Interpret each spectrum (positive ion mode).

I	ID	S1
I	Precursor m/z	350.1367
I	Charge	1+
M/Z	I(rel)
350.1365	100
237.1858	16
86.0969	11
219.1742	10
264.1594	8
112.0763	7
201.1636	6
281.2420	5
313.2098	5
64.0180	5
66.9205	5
Composition C19H21NNaO4+; not identified further. This ion alone may not settle the call. RT 234 s.

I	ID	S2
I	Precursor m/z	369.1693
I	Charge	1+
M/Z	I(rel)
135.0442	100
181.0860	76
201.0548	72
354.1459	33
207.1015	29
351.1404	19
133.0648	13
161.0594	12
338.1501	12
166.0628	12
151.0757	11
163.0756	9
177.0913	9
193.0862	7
Best ion formula, uncertain: C22H25O5+. Confidence 0.80. RT 237 s.
Peaks:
- m/z 354.1459 C21H22O5+•
- m/z 207.1015 C12H15O3+
- m/z 201.0548 C12H9O3+
- m/z 193.0862 C11H13O3+
- m/z 181.0860 C10H13O3+
- m/z 177.0913 C11H13O2+
- m/z 166.0628 C9H10O3+•
- m/z 163.0756 C10H11O2+
- m/z 161.0594 C10H9O2+
- m/z 151.0757 C9H11O2+
- m/z 135.0442 C8H7O2+
- m/z 133.0648 C9H9O+

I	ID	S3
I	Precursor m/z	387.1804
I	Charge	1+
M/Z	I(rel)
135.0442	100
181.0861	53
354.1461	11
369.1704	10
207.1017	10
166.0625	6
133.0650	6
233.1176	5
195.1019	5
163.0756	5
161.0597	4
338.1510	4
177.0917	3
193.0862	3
Tentatively Burseran, COc1cc(CC2COCC2Cc2ccc3c(c2)OCO3)cc(OC)c1OC or a related isomer (C22H26O6, [M+H]+). Confidence 0.50. RT 238 s.
Peaks:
- m/z 369.1704 C22H25O5+
- m/z 354.1461 C21H22O5+•
- m/z 233.1176 C14H17O3+
- m/z 207.1017 C12H15O3+
- m/z 195.1019 C11H15O3+
- m/z 181.0861 C10H13O3+
- m/z 163.0756 C10H11O2+
- m/z 161.0597 C10H9O2+
- m/z 135.0442 C8H7O2+
- m/z 133.0650 C9H9O+
Ranked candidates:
- Burseran, COc1cc(CC2COCC2Cc2ccc3c(c2)OCO3)cc(OC)c1OC as [M+H]+ 0.21
- dihydroclusin, COc1cc(CC(CO)C(CO)Cc2ccc3c(c2)OCO3)cc(OC)c1OC as [M+H-H2O]+ 0.18
- none of these 0.61

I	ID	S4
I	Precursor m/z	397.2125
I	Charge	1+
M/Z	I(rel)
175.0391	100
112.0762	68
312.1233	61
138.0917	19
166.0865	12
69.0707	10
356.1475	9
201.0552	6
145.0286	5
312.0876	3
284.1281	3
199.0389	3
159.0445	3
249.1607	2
C23H29N2O4+; most likely C23H28N2O4 as [M+H]+. No structure assigned. Confidence 0.74. RT 239 s.
Peaks:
- m/z 312.1233 C18H18NO4+
- m/z 201.0552 C12H9O3+
- m/z 175.0391 C10H7O3+
- m/z 166.0865 C9H12NO2+
- m/z 145.0286 C9H5O2+
- m/z 138.0917 C8H12NO+
- m/z 112.0762 C6H10NO+
- m/z 69.0707 C5H9+

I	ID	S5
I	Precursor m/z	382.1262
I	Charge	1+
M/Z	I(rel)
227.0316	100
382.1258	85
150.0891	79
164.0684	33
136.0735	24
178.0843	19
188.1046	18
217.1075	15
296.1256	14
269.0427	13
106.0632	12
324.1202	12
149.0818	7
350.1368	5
Formula candidates: C19H19F3NO4+, score 0.42; C19H21NNaO6+, score 0.30. Losses from the precursor: C3H2O3 to 296.1256. RT 239 s.

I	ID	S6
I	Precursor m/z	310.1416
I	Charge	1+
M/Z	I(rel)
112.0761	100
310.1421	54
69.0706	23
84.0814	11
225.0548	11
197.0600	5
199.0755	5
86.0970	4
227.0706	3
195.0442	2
Tentatively Feruperin, COc1cc(C=CC=CC(=O)N2CCCCC2)ccc1O (C17H21NO3, [M+Na]+). Likely class: Phenols. This ion alone may not settle the call. Confidence 0.56. RT 239 s.
Peaks:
- m/z 310.1421 C17H21NNaO3+ precursor
- m/z 199.0755 C13H11O2+
- m/z 197.0600 C13H9O2+
- m/z 112.0761 C6H10NO+
- m/z 84.0814 C5H10N+
- m/z 69.0706 C5H9+

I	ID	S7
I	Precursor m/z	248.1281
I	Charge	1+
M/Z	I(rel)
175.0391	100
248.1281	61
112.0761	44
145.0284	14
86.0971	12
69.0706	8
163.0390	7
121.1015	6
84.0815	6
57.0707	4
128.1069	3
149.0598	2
Likely Fagaramide, CC(C)CNC(=O)C=Cc1ccc2c(c1)OCO2 (C14H17NO3, [M+H]+). Likely class: Benzodioxoles. Confidence 0.76. RT 244 s.
Peaks:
- m/z 248.1281 C14H18NO3+ precursor
- m/z 175.0391 C10H7O3+
- m/z 163.0390 C9H7O3+ caffeoyl acylium
- m/z 145.0284 C9H5O2+
- m/z 121.1015 C9H13+
- m/z 112.0761 C6H10NO+
- m/z 86.0971 C5H12N+
- m/z 84.0815 C5H10N+
- m/z 69.0706 C5H9+
Ranked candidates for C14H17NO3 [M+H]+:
- Fagaramide, CC(C)CNC(=O)C=Cc1ccc2c(c1)OCO2 0.76
- 3-(1,3-benzodioxol-5-yl)-N-butylprop-2-enamide, CCCCNC(=O)C=Cc1ccc2c(c1)OCO2 0.04
- none of these 0.20

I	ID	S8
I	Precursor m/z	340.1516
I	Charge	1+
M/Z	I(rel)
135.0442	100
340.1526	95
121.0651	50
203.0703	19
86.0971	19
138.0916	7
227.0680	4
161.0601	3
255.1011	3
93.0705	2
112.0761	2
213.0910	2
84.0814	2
C18H23NNaO4+; most likely C18H23NO4 as [M+Na]+. No structure assigned. Likely class: Benzodioxoles. This ion alone may not settle the call. Confidence 0.82. RT 244 s.
Peaks:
- m/z 340.1526 C18H23NNaO4+ precursor
- m/z 227.0680 C12H12NaO3+
- m/z 203.0703 C12H11O3+
- m/z 138.0916 C8H12NO+
- m/z 135.0442 C8H7O2+
- m/z 121.0651 C8H9O+
- m/z 86.0971 C5H12N+

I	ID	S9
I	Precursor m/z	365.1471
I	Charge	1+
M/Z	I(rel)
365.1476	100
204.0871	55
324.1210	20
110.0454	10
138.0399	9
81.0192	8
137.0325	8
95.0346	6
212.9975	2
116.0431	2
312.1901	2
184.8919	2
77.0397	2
Formula candidates: C19H22N2NaO4+, score 0.10. RT 244 s.

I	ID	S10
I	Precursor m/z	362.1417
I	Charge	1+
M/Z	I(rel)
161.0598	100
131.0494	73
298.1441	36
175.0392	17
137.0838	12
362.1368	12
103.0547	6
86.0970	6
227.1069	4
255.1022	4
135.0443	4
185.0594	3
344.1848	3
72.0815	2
Formula candidates: C19H24NO4S+, score 0.78. The first would be C19H23NO4S as [M+H]+. Assuming C19H24NO4S+: assigned ions: 298.1441 C18H20NO3+, 175.0392 C10H7O3+, 161.0598 C10H9O2+, 131.0494 C9H7O+, 103.0547 C8H7+, 86.0970 C5H12N+. RT 246 s.

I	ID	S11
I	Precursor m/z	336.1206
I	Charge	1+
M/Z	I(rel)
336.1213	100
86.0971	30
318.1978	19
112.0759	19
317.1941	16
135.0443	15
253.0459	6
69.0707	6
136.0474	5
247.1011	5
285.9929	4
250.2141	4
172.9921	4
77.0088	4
Small ions: 112.0759 C6H10NO+, 86.0971 C5H12N+. Commonly read as 86.0971 (leucine or isoleucine immonium), though other structures fit. RT 247 s.

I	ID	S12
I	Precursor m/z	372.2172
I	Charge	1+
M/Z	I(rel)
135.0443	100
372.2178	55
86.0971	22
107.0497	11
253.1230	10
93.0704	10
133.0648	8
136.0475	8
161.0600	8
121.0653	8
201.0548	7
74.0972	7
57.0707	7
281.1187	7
Best ion formula, uncertain: C22H30NO4+. Likely class: Benzodioxoles. Confidence 0.82. RT 247 s.
Peaks:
- m/z 372.2178 C22H30NO4+ precursor
- m/z 253.1230 C17H17O2+
- m/z 201.0548 C12H9O3+
- m/z 161.0600 C10H9O2+
- m/z 135.0443 C8H7O2+
- m/z 133.0648 C9H9O+
- m/z 121.0653 C8H9O+
- m/z 107.0497 C7H7O+
- m/z 93.0704 C7H9+
- m/z 86.0971 C5H12N+
- m/z 74.0972 C4H12N+
- m/z 57.0707 C4H9+

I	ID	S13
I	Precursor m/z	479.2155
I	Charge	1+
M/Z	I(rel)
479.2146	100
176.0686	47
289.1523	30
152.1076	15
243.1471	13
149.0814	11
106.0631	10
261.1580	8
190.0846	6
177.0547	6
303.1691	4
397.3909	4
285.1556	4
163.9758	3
Formula candidates: C25H32N2NaO6+, score 0.29. Small ions: 152.1076 C9H14NO+, 149.0814 C6H13O4+. RT 248 s.

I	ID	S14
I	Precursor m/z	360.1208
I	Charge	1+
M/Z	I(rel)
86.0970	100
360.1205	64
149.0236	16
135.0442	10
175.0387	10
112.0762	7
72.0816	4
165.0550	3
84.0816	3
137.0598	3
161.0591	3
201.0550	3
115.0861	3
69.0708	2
Small ions: 112.0762 C6H10NO+, 86.0970 C5H12N+. Commonly read as 86.0970 (leucine or isoleucine immonium), though other structures fit. RT 248 s.

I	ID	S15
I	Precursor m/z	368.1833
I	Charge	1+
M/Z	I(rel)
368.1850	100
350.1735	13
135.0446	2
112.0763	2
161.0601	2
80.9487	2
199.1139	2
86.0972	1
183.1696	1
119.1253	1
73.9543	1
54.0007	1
Formula candidates: C15H31NO7P+, score 0.24; C20H27NNaO4+, score 0.18. Losses from the precursor: H2O to 350.1735. Small ions: 112.0763 C6H10NO+. RT 249 s.

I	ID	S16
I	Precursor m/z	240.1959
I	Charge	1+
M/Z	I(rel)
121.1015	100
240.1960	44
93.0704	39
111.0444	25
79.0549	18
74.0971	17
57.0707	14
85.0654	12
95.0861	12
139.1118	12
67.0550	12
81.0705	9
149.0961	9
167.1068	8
C14H26NO2+; most likely C14H25NO2 as [M+H]+. No structure assigned. Confidence 0.80. RT 249 s.
Peaks:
- m/z 240.1960 C14H26NO2+ precursor
- m/z 167.1068 C10H15O2+
- m/z 139.1118 C9H15O+
- m/z 121.1015 C9H13+
- m/z 111.0444 C6H7O2+
- m/z 95.0861 C7H11+
- m/z 93.0704 C7H9+
- m/z 85.0654 C5H9O+
- m/z 81.0705 C6H9+
- m/z 79.0549 C6H7+
- m/z 74.0971 C4H12N+
- m/z 67.0550 C5H7+
- m/z 57.0707 C4H9+

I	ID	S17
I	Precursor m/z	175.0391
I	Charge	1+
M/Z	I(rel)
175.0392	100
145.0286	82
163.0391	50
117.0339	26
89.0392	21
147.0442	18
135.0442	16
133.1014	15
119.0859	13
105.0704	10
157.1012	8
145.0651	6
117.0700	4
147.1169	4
Tentatively Methylenedioxycinnamic acid, O=C(O)C=Cc1ccc2c(c1)OCO2 or a related isomer (C10H8O4, [M+H-H2O]+). Likely class: Cinnamic acids and derivatives. Confidence 0.62. RT 250 s.
Peaks:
- m/z 175.0392 C10H7O3+ precursor
- m/z 147.0442 C9H7O2+
- m/z 145.0286 C9H5O2+
- m/z 117.0339 C8H5O+
- m/z 89.0392 C7H5+
Ranked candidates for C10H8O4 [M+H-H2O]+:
- Methylenedioxycinnamic acid, O=C(O)C=Cc1ccc2c(c1)OCO2 0.33
- 7,8-dihydro-[1,3]dioxolo[4,5-g]isochromen-5-one, O=C1OCCc2cc3c(cc21)OCO3 0.06
- 6-ethenyl-1,3-benzodioxole-5-carboxylic acid, C=Cc1cc2c(cc1C(=O)O)OCO2 0.05
- 6H-[1,3]dioxolo[4,5-g]chromen-6-ol, OC1C=Cc2cc3c(cc2O1)OCO3 0.04
- none of these 0.52

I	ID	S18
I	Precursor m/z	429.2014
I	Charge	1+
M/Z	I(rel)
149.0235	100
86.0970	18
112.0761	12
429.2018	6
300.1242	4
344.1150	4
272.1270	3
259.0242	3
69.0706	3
Formula candidates: C23H29N2O6+, score 0.44. Small ions: 112.0761 C6H10NO+, 86.0970 C5H12N+. Commonly read as 86.0970 (leucine or isoleucine immonium), though other structures fit. RT 252 s.

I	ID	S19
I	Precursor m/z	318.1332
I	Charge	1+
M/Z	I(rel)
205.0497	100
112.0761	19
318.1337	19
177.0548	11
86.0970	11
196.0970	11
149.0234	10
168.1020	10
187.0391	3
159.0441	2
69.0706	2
Likely Piperodione, O=C(CCC(=O)c1ccc2c(c1)OCO2)C(=O)N1CCCCC1 (C17H19NO5, [M+H]+). Confidence 0.73. RT 253 s.
Peaks:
- m/z 318.1337 C17H20NO5+ precursor
- m/z 205.0497 C11H9O4+
- m/z 196.0970 C10H14NO3+
- m/z 177.0548 C10H9O3+
- m/z 168.1020 C9H14NO2+
- m/z 149.0234 C8H5O3+
- m/z 112.0761 C6H10NO+
- m/z 86.0970 C5H12N+
Ranked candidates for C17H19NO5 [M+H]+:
- Piperodione, O=C(CCC(=O)c1ccc2c(c1)OCO2)C(=O)N1CCCCC1 0.73
- none of these 0.27

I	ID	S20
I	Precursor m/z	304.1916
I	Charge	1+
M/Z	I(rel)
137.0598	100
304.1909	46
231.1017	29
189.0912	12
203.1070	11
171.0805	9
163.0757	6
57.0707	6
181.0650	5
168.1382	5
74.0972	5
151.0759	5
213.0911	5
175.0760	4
Formula candidates: C18H26NO3+, score 0.57. The first would be C18H25NO3 as [M+H]+. Assuming C18H26NO3+: main product ions: 231.1017 C14H15O3+, 203.1070 C13H15O2+, 189.0912 C12H13O2+, 171.0805 C12H11O+, 168.1382 C10H18NO+, 163.0757 C10H11O2+, 151.0759 C9H11O2+, 137.0598 C8H9O2+, 74.0972 C4H12N+, 57.0707 C4H9+. RT 254 s.

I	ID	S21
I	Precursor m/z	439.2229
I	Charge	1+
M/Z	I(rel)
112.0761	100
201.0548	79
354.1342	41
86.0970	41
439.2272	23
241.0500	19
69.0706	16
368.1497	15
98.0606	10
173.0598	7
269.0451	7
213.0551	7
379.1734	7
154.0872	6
Best ion formula, uncertain: C25H31N2O5+. Confidence 0.81. RT 255 s.
Peaks:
- m/z 439.2272 C25H31N2O5+ precursor
- m/z 368.1497 C21H22NO5+
- m/z 354.1342 C20H20NO5+
- m/z 269.0451 C15H9O5+
- m/z 241.0500 C14H9O4+
- m/z 213.0551 C13H9O3+
- m/z 201.0548 C12H9O3+
- m/z 173.0598 C11H9O2+
- m/z 154.0872 C8H12NO2+
- m/z 112.0761 C6H10NO+
- m/z 98.0606 C5H8NO+
- m/z 86.0970 C5H12N+
- m/z 69.0706 C5H9+

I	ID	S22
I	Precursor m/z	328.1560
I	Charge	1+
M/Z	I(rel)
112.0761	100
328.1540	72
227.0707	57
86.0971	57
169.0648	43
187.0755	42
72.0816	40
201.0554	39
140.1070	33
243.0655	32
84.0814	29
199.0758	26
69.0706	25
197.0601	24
C19H22NO4+; most likely C19H21NO4 as [M+H]+. No structure assigned. Likely class: Benzodioxoles. Confidence 0.76. RT 256 s.
Peaks:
- m/z 328.1540 C19H22NO4+ precursor
- m/z 243.0655 C14H11O4+
- m/z 227.0707 C14H11O3+
- m/z 201.0554 C12H9O3+
- m/z 199.0758 C13H11O2+
- m/z 197.0601 C13H9O2+
- m/z 187.0755 C12H11O2+
- m/z 169.0648 C12H9O+
- m/z 140.1070 C8H14NO+
- m/z 112.0761 C6H10NO+
- m/z 86.0971 C5H12N+
- m/z 84.0814 C5H10N+
- m/z 72.0816 C4H10N+
- m/z 69.0706 C5H9+

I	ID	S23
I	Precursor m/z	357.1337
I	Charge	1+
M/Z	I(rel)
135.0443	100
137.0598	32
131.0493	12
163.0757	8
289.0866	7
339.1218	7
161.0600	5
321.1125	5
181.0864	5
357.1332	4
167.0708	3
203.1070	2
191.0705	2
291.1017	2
Tentatively Haplomyrfolin, COc1cc(CC2COC(=O)C2Cc2ccc3c(c2)OCO3)ccc1O or a related isomer (C20H20O6, [M+H]+). Likely class: Furanoid lignans. Confidence 0.52. RT 256 s.
Peaks:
- m/z 357.1332 C20H21O6+ precursor
- m/z 321.1125 C20H17O4+
- m/z 289.0866 C19H13O3+
- m/z 181.0864 C10H13O3+
- m/z 163.0757 C10H11O2+
- m/z 161.0600 C10H9O2+
- m/z 137.0598 C8H9O2+
- m/z 135.0443 C8H7O2+
- m/z 131.0493 C9H7O+
Ranked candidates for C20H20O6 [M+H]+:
- Haplomyrfolin, COc1cc(CC2COC(=O)C2Cc2ccc3c(c2)OCO3)ccc1O 0.28
- Pluviatolide, COc1cc(CC2C(=O)OCC2Cc2ccc3c(c2)OCO3)ccc1O 0.04
- none of these 0.68

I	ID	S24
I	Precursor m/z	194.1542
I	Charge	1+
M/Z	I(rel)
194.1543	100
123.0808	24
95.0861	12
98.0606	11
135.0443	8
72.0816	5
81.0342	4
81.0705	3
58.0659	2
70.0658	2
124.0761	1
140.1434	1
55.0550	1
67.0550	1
Tentatively the lipid FA 8:2 amide of pyrrolidine (C12H19NO, [M+H]+). Confidence 0.80. RT 256 s.
Peaks:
- m/z 194.1543 C12H20NO+ precursor
- m/z 140.1434 C9H18N+
- m/z 124.0761 C7H10NO+
- m/z 123.0808 C8H11O+
- m/z 98.0606 C5H8NO+
- m/z 95.0861 C7H11+
- m/z 81.0705 C6H9+
- m/z 81.0342 C5H5O+
- m/z 72.0816 C4H10N+
- m/z 70.0658 C4H8N+
- m/z 67.0550 C5H7+
- m/z 58.0659 C3H8N+
- m/z 55.0550 C4H7+

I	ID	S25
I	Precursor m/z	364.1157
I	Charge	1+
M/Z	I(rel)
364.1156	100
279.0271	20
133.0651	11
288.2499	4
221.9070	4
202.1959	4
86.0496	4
Formula candidates: C19H17F3NO3+, score 0.26; C19H19NNaO5+, score 0.09. RT 257 s.

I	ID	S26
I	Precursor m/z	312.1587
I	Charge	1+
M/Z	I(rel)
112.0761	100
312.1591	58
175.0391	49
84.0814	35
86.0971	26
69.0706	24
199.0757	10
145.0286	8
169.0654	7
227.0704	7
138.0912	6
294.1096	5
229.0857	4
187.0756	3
C19H22NO3+; most likely C19H21NO3 as [M+H]+. No structure assigned. Confidence 0.71. RT 258 s.
Peaks:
- m/z 312.1591 C19H22NO3+ precursor
- m/z 229.0857 C14H13O3+
- m/z 227.0704 C14H11O3+
- m/z 199.0757 C13H11O2+
- m/z 175.0391 C10H7O3+
- m/z 169.0654 C12H9O+
- m/z 145.0286 C9H5O2+
- m/z 138.0912 C8H12NO+
- m/z 112.0761 C6H10NO+
- m/z 86.0971 C5H12N+
- m/z 84.0814 C5H10N+
- m/z 69.0706 C5H9+
Ranked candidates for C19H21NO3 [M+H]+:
- Piperettine, O=C(C=CC=CC=Cc1ccc2c(c1)OCO2)N1CCCCC1 0.39
- none of these 0.61

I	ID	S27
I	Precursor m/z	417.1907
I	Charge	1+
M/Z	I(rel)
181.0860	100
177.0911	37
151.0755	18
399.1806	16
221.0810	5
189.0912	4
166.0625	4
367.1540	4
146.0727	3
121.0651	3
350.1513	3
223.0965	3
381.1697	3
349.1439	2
Tentatively COc1ccc(CC2COC(=O)C2Cc2cc(OC)c(OC)c(OC)c2)cc1OC (C23H28O7, [M+H]+). Likely class: Furanoid lignans. Confidence 0.53. RT 259 s.
Peaks:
- m/z 399.1806 C23H27O6+
- m/z 221.0810 C12H13O4+
- m/z 189.0912 C12H13O2+
- m/z 181.0860 C10H13O3+
- m/z 177.0911 C11H13O2+
- m/z 151.0755 C9H11O2+
Ranked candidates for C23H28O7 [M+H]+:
- COc1ccc(CC2COC(=O)C2Cc2cc(OC)c(OC)c(OC)c2)cc1OC 0.53
- none of these 0.47

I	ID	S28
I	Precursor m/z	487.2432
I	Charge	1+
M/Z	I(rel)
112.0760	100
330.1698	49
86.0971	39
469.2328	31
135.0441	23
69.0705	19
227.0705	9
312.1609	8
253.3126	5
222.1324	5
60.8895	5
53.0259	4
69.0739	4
Formula candidates: C26H35N2O7+, score 0.47. Losses from the precursor: H2O to 469.2328. Small ions: 112.0760 C6H10NO+, 86.0971 C5H12N+, 69.0705 C5H9+. Commonly read as 86.0971 (leucine or isoleucine immonium), though other structures fit. RT 261 s.

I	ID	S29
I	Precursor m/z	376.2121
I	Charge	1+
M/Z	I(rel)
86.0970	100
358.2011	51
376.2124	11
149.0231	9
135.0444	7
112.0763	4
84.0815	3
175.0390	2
Tentatively O=C(C=CCCCCC(O)C(O)c1ccc2c(c1)OCO2)N1CCCCC1 (C21H29NO5, [M+H]+). Likely class: Benzodioxoles. Confidence 0.53. RT 261 s.
Peaks:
- m/z 376.2124 C21H30NO5+ precursor
- m/z 358.2011 C21H28NO4+
- m/z 149.0231 C8H5O3+
- m/z 135.0444 C8H7O2+
- m/z 86.0970 C5H12N+
Ranked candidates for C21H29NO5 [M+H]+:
- O=C(C=CCCCCC(O)C(O)c1ccc2c(c1)OCO2)N1CCCCC1 0.53
- none of these 0.47

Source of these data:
Species named by the depositors: Homo sapiens
Acquired on: Q Exactive
Study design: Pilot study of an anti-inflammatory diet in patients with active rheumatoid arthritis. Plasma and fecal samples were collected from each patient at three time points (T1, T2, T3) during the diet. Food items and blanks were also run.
Extract: methanol-water (1:1)
Method: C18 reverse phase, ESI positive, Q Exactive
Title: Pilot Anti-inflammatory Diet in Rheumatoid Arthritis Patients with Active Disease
